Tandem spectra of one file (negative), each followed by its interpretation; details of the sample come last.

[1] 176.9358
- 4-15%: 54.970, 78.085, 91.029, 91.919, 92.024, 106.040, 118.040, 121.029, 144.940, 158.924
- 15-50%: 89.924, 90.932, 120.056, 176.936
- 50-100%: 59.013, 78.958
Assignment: No confident formula. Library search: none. The spectrum may be mixed. Retention time: 1.3 min. Energy setting: 24.

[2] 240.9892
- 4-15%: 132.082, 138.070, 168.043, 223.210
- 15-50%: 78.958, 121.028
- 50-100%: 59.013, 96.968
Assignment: No confident formula. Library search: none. The spectrum may be mixed. Retention time: 1.3 min. Energy setting: 24.

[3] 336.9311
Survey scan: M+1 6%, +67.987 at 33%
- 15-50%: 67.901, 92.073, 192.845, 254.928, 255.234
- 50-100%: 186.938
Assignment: Likely inorganic or metal-containing ion. (p = 0.65). Retention time: 1.3 min. Energy setting: 24.

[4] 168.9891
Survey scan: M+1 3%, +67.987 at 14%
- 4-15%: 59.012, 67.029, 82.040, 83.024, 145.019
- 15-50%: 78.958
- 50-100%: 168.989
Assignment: No confident formula. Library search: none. Retention time: 1.4 min. Energy setting: 24.

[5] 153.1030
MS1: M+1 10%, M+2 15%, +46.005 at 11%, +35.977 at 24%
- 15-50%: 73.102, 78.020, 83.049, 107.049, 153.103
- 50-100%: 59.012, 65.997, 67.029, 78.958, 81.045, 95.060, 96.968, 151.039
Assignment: No confident formula. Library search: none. Retention time: 1.3 min. Energy setting: 24.

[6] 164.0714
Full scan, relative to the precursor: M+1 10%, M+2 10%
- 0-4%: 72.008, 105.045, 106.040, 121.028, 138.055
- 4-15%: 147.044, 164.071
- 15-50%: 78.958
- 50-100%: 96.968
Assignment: The ion is C9H10NO2-. This scan alone may not settle the call. Much of the strong signal is not assigned to this ion. Retention time: 1.3 min. Energy setting: 24.

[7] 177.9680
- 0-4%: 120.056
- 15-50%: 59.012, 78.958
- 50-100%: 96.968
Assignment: Likely inorganic or metal-containing ion. (p = 0.80) The spectrum may be mixed. Retention time: 1.4 min. Energy setting: 24.

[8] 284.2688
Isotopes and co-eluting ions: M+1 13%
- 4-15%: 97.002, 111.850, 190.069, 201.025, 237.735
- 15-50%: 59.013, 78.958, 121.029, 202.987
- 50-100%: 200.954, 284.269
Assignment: Best ion formula, uncertain: C18H35O2-. What was isolated is the M+1 isotope of that ion. Retention time: 1.4 min. Energy setting: 24.

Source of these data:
Source: Homo sapiens
MS platform: Thermo Q Exactive Orbitrap
Sample metadata: material: cultured cells; genotype: IFITM3 overexpression; strain: K562; group: K562 Oe-IFITM3; chromatography: Reversed phase; ACQUITY UPLC HSS T3 (150 x 2.1mm,1.8um)
Title: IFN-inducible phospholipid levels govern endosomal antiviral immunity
